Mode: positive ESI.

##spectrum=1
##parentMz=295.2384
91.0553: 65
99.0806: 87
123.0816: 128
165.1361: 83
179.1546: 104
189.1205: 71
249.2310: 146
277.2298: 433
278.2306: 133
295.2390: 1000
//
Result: Precursor loses H2O to 277.2298. C17H31N2O2+; most likely C17H30N2O2 as [M+H]+. No structure assigned. RT 3.3 min.

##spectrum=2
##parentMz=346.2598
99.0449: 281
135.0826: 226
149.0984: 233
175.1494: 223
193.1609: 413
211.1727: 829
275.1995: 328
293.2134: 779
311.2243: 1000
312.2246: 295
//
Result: Precursor loses H2O + NH3 to 311.2243. Fragment formulas: 311.2243 C18H31O4+, 293.2134 C18H29O3+, 175.1494 C13H19+, 99.0449 C5H7O2+. Best ion formula, uncertain: C18H36NO5+. RT 3.3 min.

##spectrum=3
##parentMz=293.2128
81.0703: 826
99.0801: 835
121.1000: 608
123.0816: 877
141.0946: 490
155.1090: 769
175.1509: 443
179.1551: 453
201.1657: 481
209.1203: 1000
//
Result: Best ion formula, uncertain: C18H29O3+. A better scan would help confirm this. Some main peaks are unassigned, so the spectrum may be mixed. RT 3.3 min.

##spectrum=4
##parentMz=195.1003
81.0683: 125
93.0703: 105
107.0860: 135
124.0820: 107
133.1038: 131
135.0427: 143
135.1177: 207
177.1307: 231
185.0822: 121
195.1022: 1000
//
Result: Low-mass fragments fit 107.0860 C8H11+, 93.0703 C7H9+. RT 3.3 min.

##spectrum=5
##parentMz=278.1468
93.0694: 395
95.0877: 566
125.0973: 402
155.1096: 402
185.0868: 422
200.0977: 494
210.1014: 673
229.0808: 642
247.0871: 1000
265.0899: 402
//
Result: Low-mass fragments fit 125.0973 C8H13O+. RT 3.3 min.

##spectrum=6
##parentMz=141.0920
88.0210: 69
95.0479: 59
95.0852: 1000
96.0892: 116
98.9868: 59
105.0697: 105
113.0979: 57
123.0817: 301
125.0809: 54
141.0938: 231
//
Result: Precursor loses H2O to 123.0817. Best ion formula, uncertain: C8H13O2+. A better scan would help confirm this. RT 3.4 min.

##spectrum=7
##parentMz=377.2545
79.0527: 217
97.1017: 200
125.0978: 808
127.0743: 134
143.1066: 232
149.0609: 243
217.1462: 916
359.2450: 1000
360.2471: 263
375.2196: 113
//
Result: Precursor loses H2O to 359.2450. Low-mass fragments fit 97.1017 C7H13+. RT 3.4 min.

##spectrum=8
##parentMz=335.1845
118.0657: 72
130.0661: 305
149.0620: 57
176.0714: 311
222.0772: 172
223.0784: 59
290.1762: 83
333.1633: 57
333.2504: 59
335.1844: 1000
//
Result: Low-mass fragments fit 130.0661 C9H8N+, 118.0657 C8H8N+. RT 3.4 min.

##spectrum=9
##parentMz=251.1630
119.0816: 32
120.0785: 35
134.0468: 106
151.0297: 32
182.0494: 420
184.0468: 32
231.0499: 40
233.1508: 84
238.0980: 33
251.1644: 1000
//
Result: No annotation. RT 3.4 min.

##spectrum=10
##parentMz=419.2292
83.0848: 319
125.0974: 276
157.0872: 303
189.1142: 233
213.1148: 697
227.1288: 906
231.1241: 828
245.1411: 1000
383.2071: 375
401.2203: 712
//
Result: Precursor loses H2O to 401.2203. Fragments: 231.1241 C11H19O5+, 227.1288 C12H19O4+. Ion formula C20H35O9+; adduct and structure open. RT 3.4 min.

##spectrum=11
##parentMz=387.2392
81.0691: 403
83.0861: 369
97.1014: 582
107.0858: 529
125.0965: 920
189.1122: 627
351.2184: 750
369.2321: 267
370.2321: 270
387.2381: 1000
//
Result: Precursor loses 2 H2O to 351.2184. Best ion formula, uncertain: C20H35O7+. A better scan would help confirm this. RT 3.5 min.

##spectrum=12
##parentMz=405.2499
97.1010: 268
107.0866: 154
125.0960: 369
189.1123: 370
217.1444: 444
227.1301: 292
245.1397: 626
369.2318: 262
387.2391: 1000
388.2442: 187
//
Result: Precursor loses H2O to 387.2391, 2 H2O to 369.2318. Main product ions: 387.2391 C20H35O7+, 245.1397 C12H21O5+. Best ion formula, uncertain: C20H37O8+. RT 3.5 min.

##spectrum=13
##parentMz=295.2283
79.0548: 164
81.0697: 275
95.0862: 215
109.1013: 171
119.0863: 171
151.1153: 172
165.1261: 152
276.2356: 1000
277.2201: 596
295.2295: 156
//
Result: Fragment formulas: 119.0863 C9H11+, 109.1013 C8H13+, 95.0862 C7H11+, 81.0697 C6H9+. Ion formula C18H31O3+; adduct and structure open. RT 3.5 min.

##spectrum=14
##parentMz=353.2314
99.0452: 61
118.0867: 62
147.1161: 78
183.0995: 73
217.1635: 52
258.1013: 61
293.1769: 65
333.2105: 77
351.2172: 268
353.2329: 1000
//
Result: Main product ions: 293.1769 C17H25O4+, 99.0452 C5H7O2+. Best ion formula, uncertain: C20H33O5+. RT 3.5 min.

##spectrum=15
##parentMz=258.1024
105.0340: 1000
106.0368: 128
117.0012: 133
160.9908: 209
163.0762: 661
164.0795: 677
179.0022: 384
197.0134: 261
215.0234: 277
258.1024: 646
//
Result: Reads as calcium adduct ion (CaC10H20NO4+). RT 3.5 min.

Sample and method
Organism: Homo sapiens
Acquired on: maXis
Study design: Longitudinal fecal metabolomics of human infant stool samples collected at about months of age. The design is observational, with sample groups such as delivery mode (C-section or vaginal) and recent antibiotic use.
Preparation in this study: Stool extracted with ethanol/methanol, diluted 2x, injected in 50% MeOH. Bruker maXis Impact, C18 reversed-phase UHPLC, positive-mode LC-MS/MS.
Clinical group: born by C-section
Material: stool
Treatment: antibiotic use within <1 week
Extract: 90% EtOH
Study: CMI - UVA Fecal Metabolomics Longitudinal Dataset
Tags: CMI, GNPS, Fecal, Metabolomics
MassIVE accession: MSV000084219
